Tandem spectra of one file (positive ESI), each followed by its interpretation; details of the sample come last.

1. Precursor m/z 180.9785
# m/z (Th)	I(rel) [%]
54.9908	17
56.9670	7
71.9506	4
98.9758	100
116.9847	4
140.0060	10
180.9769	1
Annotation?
Likely inorganic or metal-containing ion. Estimated probability 0.80. Elutes at 3.5 min.

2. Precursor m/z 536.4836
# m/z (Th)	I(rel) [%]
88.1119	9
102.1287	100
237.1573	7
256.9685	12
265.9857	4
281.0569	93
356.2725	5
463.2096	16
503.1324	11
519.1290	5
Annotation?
Fragments with one fitting formula: 102.1287 C6H16N+, 88.1119 C5H14N+. Elutes at 2.6 min.

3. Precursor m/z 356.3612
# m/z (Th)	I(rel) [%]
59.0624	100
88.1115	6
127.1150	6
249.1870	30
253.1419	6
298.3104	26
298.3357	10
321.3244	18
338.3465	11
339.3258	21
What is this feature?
Mass differences fit H2O + NH3 to 321.3244. Fragments with one fitting formula: 88.1115 C5H14N+. Elutes at 3.7 min.

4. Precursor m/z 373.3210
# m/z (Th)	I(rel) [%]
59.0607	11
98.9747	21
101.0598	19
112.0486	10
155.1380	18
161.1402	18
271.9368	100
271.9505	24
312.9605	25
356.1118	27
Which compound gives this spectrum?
Ion formula probably C22H43O4+. The selected precursor is its M+2 isotope peak. Elutes at 3.5 min.

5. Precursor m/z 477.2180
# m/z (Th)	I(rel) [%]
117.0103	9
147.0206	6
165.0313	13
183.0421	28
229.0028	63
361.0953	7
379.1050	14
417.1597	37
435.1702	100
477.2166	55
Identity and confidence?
Ion formula probably C22H39O7P2+. Estimated probability 0.74. Elutes at 4.0 min.
Assigned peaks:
147.0206: C5H8O3P+
165.0313: C5H10O4P+
229.0028: C5H11O6P2+
361.0953: C15H23O6P2+ (loss of C7H16O)
379.1050: C15H25O7P2+ (loss of C7H14)
417.1597: C19H31O6P2+ (loss of C3H8O)
435.1702: C19H33O7P2+ (loss of C3H6)
477.2166: precursor

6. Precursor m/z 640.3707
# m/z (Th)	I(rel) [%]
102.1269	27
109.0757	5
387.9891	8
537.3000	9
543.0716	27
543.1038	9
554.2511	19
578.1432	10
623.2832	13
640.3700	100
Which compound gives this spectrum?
Fragments with one fitting formula: 109.0757 C6H9N2+, 102.1269 C6H16N+. Elutes at 3.0 min.

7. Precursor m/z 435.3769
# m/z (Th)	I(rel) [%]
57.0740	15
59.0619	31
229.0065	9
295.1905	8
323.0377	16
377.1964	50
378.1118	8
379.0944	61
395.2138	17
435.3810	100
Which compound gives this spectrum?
Ion formula probably C23H51N2O5+. Another ion of the same compound would help confirm this. Elutes at 2.2 min.

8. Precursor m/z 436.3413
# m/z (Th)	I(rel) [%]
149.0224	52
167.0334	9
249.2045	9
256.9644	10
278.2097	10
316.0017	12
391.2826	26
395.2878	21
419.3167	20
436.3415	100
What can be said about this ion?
Ion formula probably C26H46NO4+. Likely class: Benzene and substituted derivatives. Estimated probability 0.75. Elutes at 4.2 min.
Assigned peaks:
149.0224: C8H5O3+
167.0334: C8H7O4+
249.2045: C13H29O4+ (loss of C13H17N)
278.2097: C17H28NO2+ (loss of C9H18O2)
391.2826: C24H39O4+ (loss of C2H7N)
419.3167: C26H43O4+ (loss of NH3)
436.3415: precursor
Structure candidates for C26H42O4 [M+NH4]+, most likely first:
Dinonyl phthalate, CCCCCCCCCOC(=O)c1ccccc1C(=O)OCCCCCCCCC: 0.11
Octyl decyl phthalate, CCCCCCCCCCOC(=O)c1ccccc1C(=O)OCCCCCCCC: 0.05
bis(2-ethylheptyl) benzene-1,2-dicarboxylate, CCCCCC(CC)COC(=O)c1ccccc1C(=O)OCC(CC)CCCCC: 0.04
2-octadecoxycarbonylbenzoic acid, CCCCCCCCCCCCCCCCCCOC(=O)c1ccccc1C(=O)O: 0.04
2-(2-methylheptadecan-4-yloxycarbonyl)benzoic acid, CCCCCCCCCCCCCC(CC(C)C)OC(=O)c1ccccc1C(=O)O: 0.03
none of these: 0.73

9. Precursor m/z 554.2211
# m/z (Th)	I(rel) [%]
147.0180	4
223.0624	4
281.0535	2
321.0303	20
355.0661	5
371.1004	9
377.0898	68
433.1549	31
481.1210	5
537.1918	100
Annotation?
No confident match or formula. Elutes at 2.5 min.

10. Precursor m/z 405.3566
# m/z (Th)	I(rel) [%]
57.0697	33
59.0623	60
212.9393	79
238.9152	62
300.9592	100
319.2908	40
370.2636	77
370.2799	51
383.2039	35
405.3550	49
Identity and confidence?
Composition C23H49O5+; not identified further. Another ion of the same compound would help confirm this. Elutes at 2.9 min.

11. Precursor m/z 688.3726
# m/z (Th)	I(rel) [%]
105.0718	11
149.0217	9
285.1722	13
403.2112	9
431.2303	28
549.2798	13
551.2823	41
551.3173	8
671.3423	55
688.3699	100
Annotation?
Candidate ion formulas, none certain: C41H49F3N3O3+, score 0.10. Elutes at 3.7 min.

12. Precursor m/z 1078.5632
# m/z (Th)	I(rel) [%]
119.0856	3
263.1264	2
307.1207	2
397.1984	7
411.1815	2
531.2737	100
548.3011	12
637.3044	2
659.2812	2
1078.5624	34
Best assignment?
Ion formula probably C66H80NO12+. Another ion of the same compound would help confirm this. Some main peaks are unassigned, so the spectrum may be mixed. Elutes at 2.7 min.

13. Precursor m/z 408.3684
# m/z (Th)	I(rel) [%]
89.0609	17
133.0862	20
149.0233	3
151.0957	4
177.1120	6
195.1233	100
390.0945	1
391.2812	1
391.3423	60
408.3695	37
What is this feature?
Tentatively 2-[2-[2-(2-tetradecoxyethoxy)ethoxy]ethoxy]ethanol, CCCCCCCCCCCCCCOCCOCCOCCOCCO or a related isomer (C22H46O5, [M+NH4]+). Estimated probability 0.51. Elutes at 2.6 min.
Assigned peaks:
195.1233: C8H19O5+
391.3423: C22H47O5+ (loss of NH3)
408.3695: precursor
Structure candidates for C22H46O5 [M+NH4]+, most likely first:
2-[2-[2-(2-tetradecoxyethoxy)ethoxy]ethoxy]ethanol, CCCCCCCCCCCCCCOCCOCCOCCOCCO: 0.51
none of these: 0.49

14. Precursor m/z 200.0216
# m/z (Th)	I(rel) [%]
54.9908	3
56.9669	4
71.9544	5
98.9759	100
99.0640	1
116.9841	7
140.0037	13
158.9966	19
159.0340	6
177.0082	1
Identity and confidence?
Probably not a sample metabolite as such: calcium adduct ion, CaC6H10NO4+. Estimated probability 0.80. Elutes at 2.4 min.

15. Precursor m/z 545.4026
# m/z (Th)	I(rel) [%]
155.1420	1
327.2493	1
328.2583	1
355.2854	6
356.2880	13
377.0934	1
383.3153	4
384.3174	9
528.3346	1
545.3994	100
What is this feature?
Ion formula probably C28H58NaO8+. Another ion of the same compound would help confirm this. Elutes at 2.5 min.

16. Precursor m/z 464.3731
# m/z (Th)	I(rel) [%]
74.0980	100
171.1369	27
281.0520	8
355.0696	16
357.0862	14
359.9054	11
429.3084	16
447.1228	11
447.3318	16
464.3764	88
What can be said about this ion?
Ion formula probably C28H50NO4+. Elutes at 4.2 min.

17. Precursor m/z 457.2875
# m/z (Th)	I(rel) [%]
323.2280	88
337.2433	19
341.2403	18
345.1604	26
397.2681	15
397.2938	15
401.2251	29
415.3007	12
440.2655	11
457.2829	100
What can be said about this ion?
Mass differences fit C4H8 to 401.2251, C2H4O2 to 397.2681. Elutes at 3.7 min.

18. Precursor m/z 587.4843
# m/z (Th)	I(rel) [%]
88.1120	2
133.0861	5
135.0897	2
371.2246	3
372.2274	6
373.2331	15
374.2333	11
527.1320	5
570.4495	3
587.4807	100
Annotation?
Fragments with one fitting formula: 88.1120 C5H14N+. Elutes at 2.4 min.

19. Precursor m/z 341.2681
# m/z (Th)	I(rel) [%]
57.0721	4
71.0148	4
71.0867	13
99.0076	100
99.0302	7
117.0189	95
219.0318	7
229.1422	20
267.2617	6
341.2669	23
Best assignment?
[M+H]+ of C20H36O4, probably Bis(2-ethylhexyl), CCCCC(CC)COC(=O)C=CC(=O)OCC(CC)CCCC. Likely class: Fatty Acyls. Estimated probability 0.79. Elutes at 3.5 min.
Assigned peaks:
71.0867: C5H11+
99.0076: C4H3O3+
117.0189: C4H5O4+
229.1422: C12H21O4+ (*OC(=O)C=CC(=O)OCC(CC)CCCC)
341.2669: precursor
Structure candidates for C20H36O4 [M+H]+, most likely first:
Bis(2-ethylhexyl), CCCCC(CC)COC(=O)C=CC(=O)OCC(CC)CCCC: 0.79
none of these: 0.21

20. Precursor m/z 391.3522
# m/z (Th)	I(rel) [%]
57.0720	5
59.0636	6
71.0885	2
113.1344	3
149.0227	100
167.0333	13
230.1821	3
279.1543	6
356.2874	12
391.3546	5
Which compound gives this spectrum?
Composition C21H47N2O4+; not identified further. Another ion of the same compound would help confirm this. Elutes at 2.3 min.

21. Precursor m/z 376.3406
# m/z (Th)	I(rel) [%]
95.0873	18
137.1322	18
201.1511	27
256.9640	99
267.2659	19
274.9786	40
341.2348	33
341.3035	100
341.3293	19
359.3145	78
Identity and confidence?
A weak lead: MG 18:0, C21H42O4, [M+NH4]+. Elutes at 3.6 min.

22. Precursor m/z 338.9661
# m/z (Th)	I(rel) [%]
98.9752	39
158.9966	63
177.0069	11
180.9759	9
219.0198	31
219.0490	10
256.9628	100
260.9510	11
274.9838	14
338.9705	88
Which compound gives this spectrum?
Likely inorganic or metal-containing ion. Estimated probability 0.80. Elutes at 3.9 min.

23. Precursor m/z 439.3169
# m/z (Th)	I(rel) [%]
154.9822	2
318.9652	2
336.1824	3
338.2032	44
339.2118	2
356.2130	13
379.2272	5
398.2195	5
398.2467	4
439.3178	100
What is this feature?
Ion formula probably C27H44NaO3+. Another ion of the same compound would help confirm this. Elutes at 3.3 min.

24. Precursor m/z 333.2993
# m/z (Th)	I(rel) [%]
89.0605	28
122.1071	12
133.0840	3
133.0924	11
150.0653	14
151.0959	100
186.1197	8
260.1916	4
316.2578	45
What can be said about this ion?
Ion C19H41O4+, likely [M+H]+ of C19H40O4; structure open. A better scan would help confirm this. Estimated probability 0.91. Elutes at 2.3 min.
Assigned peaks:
151.0959: C6H15O4+ (loss of C13H26)
Structure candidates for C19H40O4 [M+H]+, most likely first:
2-[2-(2-tridecoxyethoxy)ethoxy]ethanol, CCCCCCCCCCCCCOCCOCCOCCO: 0.43
2-[2-[2-(11-methyldodecoxy)ethoxy]ethoxy]ethanol, CC(C)CCCCCCCCCCOCCOCCOCCO: 0.03
2-[2-(2-tridecan-2-yloxyethoxy)ethoxy]ethanol, CCCCCCCCCCCC(C)OCCOCCOCCO: 0.03
none of these: 0.51

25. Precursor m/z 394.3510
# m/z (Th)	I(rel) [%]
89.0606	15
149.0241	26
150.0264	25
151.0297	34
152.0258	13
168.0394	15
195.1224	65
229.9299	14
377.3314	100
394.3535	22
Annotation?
Fragments with one fitting formula: 168.0394 C6H6N3O3+, 89.0606 C4H9O2+. Elutes at 3.4 min.

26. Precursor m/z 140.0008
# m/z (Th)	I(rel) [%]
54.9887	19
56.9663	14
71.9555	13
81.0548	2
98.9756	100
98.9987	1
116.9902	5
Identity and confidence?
Likely inorganic or metal-containing ion. Estimated probability 0.80. Elutes at 2.4 min.

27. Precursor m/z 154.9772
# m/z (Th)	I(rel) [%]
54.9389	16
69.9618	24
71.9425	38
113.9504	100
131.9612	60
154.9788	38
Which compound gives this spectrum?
Likely inorganic or metal-containing ion. Estimated probability 0.80. Elutes at 3.5 min.

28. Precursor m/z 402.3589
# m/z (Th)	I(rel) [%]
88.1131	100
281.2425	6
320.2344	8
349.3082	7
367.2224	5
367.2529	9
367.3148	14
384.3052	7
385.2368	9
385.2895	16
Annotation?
Fragments with one fitting formula: 88.1131 C5H14N+. Candidate ion formulas, none certain: C23H48NO4+, score 0.20. Elutes at 2.5 min.

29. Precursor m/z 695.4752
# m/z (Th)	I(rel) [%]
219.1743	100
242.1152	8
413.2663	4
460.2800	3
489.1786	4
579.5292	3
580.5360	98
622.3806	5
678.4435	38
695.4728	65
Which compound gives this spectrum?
Ion formula probably C40H63N4O6+. Estimated probability 0.67. Elutes at 4.1 min.
Assigned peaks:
219.1743: C15H23O+
678.4435: C40H60N3O6+ (loss of NH3)
695.4728: precursor

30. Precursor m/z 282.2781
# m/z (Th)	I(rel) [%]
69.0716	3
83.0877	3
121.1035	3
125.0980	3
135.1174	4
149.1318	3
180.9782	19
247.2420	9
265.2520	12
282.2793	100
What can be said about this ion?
Composition C18H36NO+; not identified further. A better scan would help confirm this. Elutes at 2.9 min.

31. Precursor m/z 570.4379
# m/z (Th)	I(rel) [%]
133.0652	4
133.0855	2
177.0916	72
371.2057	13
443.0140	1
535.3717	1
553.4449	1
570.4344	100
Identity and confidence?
Candidate ion formulas, none certain: C32H60NO7+, score 0.42. Elutes at 4.0 min.

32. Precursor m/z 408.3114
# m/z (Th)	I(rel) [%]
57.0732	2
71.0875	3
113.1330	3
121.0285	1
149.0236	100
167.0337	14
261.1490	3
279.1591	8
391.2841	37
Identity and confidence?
Ion C24H42NO4+, likely [M+NH4]+ of C24H38O4; structure open. Likely class: Benzene and substituted derivatives. Estimated probability 0.87. Elutes at 4.2 min.
Assigned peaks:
149.0236: C8H5O3+
167.0337: C8H7O4+
279.1591: C16H23O4+ (loss of C8H19N)
391.2841: C24H39O4+ (loss of NH3)
Structure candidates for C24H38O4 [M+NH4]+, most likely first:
Bis(2-ethylhexyl) terephthalate, CCCCC(CC)COC(=O)c1ccc(C(=O)OCC(CC)CCCC)cc1: 0.30
bis(2-ethylhexyl) benzene-1,3-dicarboxylate, CCCCC(CC)COC(=O)c1cccc(C(=O)OCC(CC)CCCC)c1: 0.09
dioctyl benzene-1,4-dicarboxylate, CCCCCCCCOC(=O)c1ccc(C(=O)OCCCCCCCC)cc1: 0.06
bis(6-methylheptyl) benzene-1,3-dicarboxylate, CC(C)CCCCCOC(=O)c1cccc(C(=O)OCCCCCC(C)C)c1: 0.04
dioctyl benzene-1,3-dicarboxylate, CCCCCCCCOC(=O)c1cccc(C(=O)OCCCCCCCC)c1: 0.04
none of these: 0.47

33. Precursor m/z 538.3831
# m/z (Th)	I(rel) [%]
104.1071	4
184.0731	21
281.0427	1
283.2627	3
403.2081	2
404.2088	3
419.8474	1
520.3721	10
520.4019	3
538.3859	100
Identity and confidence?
Mass differences fit H2O to 520.3721. Fragments with one fitting formula: 104.1071 C5H14NO+. Elutes at 2.9 min.

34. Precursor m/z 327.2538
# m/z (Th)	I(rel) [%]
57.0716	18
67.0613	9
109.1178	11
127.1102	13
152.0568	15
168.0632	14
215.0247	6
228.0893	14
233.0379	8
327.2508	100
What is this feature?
Ion formula probably C19H35O4+. A better scan would help confirm this. Elutes at 3.0 min.

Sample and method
Organism or sample type: Homo sapiens
Study design: Human vitreous was collected during surgery from patients with different eye diseases and profiled for amino acids and lipids. The design compares diagnosis groups: epiretinal membrane, proliferative diabetic retinopathy and retinal detachment. No treatments were applied.
Sample: method: positive mode; material: vitreous body; clinical group: proliferative diabetic retinopathy
Project: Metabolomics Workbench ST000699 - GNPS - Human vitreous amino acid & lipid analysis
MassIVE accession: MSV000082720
